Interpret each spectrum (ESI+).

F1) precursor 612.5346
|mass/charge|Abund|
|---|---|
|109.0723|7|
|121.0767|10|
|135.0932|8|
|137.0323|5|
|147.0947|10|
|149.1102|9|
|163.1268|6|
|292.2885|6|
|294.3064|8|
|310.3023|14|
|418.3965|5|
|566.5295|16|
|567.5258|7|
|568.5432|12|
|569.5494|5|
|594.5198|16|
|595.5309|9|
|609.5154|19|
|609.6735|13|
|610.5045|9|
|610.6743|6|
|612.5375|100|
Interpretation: Mass differences fit CO2 to 568.5432. Retention time: 9.0 min.

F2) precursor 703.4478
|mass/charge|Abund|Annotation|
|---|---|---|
|439.1979|18||
|495.2626|92|C28H41NaO4P+|
|496.2730|5||
|551.3265|100|C32H49NaO4P+|
|552.3317|6||
|607.3901|88||
|663.4540|72|C42H64O4P+ loss of HNaO|
|664.4586|4||
|701.4098|8||
Interpretation: Best ion formula, uncertain: C42H65NaO5P+. Estimated probability 0.87. Retention time: 8.5 min.

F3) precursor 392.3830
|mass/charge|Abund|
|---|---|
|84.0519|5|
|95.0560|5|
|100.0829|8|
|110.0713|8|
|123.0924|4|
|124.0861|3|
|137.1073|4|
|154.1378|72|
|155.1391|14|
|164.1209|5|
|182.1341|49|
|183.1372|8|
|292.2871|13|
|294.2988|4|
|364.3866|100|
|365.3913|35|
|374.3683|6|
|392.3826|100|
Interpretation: Mass differences fit CO to 364.3866. Low-mass fragments fit 110.0713 C5H8N3+. Retention time: 8.3 min.

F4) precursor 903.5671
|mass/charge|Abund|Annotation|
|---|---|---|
|460.2228|15|C27H30N3O4+|
|492.2525|9|C33H34NO3+|
|505.2219|5||
|515.2322|5|C34H31N2O3+|
|519.2348|8|C29H33N3O6+•|
|520.2439|28|C29H34N3O6+|
|521.2486|9||
|531.2338|5||
|548.2732|7||
|575.2632|13|C32H37N3O7+•|
|591.2549|8||
|592.2736|4||
|606.2844|24|C38H40NO6+|
|607.2802|9|C37H39N2O6+|
|661.3044|8|C41H43NO7+•|
|825.5370|8||
|826.5460|5||
|885.5584|40||
|886.5591|37|C55H74N4O6+•|
|887.5666|10||
|901.5469|9||
|903.5680|100|precursor|
Interpretation: Best ion formula, uncertain: C55H75N4O7+. A better scan would help confirm this. Estimated probability 0.51. Retention time: 8.7 min.

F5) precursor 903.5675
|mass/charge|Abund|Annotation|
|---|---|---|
|515.2449|9|C33H31N4O2+|
|519.2390|6||
|520.2416|8||
|531.2329|14||
|575.2619|40|C32H37N3O7+•|
|576.2671|14||
|591.2614|100||
|592.2650|38||
|593.2692|7||
|606.2789|11||
|607.2882|8||
|661.3028|63|C39H41N4O6+|
|662.3015|20||
|663.3045|6||
|823.5213|5||
|851.5167|6||
|883.5466|19||
|884.5408|12||
|885.5498|7|C55H73N4O6+ loss of H2O|
|886.5624|8||
|901.5550|68||
|903.5641|52|precursor|
Interpretation: Best ion formula, uncertain: C55H75N4O7+. This spectrum alone may not be enough to confirm it. Estimated probability 0.52. Retention time: 9.1 min.

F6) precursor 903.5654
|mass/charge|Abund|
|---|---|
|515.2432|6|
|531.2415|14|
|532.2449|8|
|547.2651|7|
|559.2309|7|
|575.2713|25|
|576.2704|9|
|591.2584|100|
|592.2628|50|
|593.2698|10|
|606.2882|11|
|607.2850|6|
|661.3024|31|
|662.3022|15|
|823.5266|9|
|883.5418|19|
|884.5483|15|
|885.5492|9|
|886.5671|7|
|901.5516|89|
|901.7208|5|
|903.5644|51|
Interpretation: Best ion formula, uncertain: C55H75N4O7+. This spectrum alone may not be enough to confirm it. Retention time: 9.1 min.

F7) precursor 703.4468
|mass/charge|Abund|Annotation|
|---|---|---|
|439.1972|13||
|495.2635|84|C28H41NaO4P+|
|496.2635|6||
|551.3266|100|C32H49NaO4P+|
|552.3314|6||
|607.3906|92||
|608.3981|4||
|663.4546|65|C42H64O4P+ loss of HNaO|
|701.4120|6||
Interpretation: Best ion formula, uncertain: C42H65NaO5P+. Estimated probability 0.87. Retention time: 8.5 min.

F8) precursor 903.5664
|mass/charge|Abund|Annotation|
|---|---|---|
|460.2184|9|C36H28+•|
|461.2331|7||
|492.2492|9|C28H34N3O5+|
|505.2232|5||
|515.2389|8||
|519.2438|6||
|520.2498|21|C34H34NO4+|
|521.2474|8||
|575.2649|22|C35H35N4O4+|
|591.2549|5||
|593.2763|8|C35H37N4O5+|
|606.2845|16|C38H40NO6+|
|607.2874|15||
|635.2944|6||
|661.3047|12|C41H43NO7+•|
|662.3088|8|C39H42N4O6+•|
|825.5411|14|C51H73N2O7+ loss of C4H2N2|
|885.5584|57||
|886.5629|45|C55H74N4O6+•|
|887.5643|17||
|901.5464|12||
|903.5682|100|precursor|
Interpretation: Best ion formula, uncertain: C55H75N4O7+. A better scan would help confirm this. Estimated probability 0.71. Retention time: 8.7 min.

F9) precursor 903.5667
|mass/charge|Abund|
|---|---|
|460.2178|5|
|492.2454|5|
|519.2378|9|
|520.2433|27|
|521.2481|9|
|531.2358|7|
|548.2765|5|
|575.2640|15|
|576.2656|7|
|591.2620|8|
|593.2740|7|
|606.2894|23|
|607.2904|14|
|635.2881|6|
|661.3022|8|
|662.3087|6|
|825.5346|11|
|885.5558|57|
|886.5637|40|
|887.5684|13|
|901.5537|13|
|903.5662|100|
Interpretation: Best ion formula, uncertain: C55H75N4O7+. A better scan would help confirm this. Retention time: 8.7 min.

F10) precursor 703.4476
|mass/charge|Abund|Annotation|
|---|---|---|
|439.1999|16|C24H33NaO4P+|
|495.2634|87|C28H41NaO4P+|
|496.2678|6||
|551.3281|100|C34H48O4P+|
|552.3321|6||
|607.3910|93|C38H56O4P+ loss of C4H9NaO|
|608.3901|4||
|663.4541|64|C42H64O4P+ loss of HNaO|
|701.4127|9||
Interpretation: Best ion formula, uncertain: C42H65NaO5P+. Estimated probability 0.87. Retention time: 8.4 min.

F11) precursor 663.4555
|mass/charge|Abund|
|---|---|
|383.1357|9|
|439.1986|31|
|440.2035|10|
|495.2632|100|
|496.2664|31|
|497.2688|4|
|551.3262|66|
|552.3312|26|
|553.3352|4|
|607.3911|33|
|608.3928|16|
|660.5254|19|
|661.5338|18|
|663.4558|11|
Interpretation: The ion is C42H64O4P+. A better scan would help confirm this. Retention time: 8.3 min.

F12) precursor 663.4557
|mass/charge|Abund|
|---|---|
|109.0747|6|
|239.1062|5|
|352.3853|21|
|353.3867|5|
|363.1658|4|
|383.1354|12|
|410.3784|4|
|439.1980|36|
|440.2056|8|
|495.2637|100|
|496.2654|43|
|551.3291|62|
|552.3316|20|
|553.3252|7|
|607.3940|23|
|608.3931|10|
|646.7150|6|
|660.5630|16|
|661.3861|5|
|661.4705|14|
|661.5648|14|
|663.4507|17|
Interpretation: The ion is C42H64O4P+. A better scan would help confirm this. Retention time: 8.6 min.

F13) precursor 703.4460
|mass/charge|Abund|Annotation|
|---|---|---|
|439.1992|17||
|495.2634|91|C28H41NaO4P+|
|496.2628|6||
|551.3260|100|C32H49NaO4P+|
|552.3303|6||
|607.3912|80|C38H56O4P+ loss of C4H9NaO|
|608.3948|4||
|663.4536|59|C42H64O4P+ loss of HNaO|
|701.4107|6||
Interpretation: Best ion formula, uncertain: C42H65NaO5P+. Estimated probability 0.87. Retention time: 8.5 min.

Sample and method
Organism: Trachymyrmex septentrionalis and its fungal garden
Acquired on: impact HD
Extract: dichloromethane:methanol 2:1
Latitude and longitude as deposited: 39.87 N, 74.53 W
Material: fungus garden
Study: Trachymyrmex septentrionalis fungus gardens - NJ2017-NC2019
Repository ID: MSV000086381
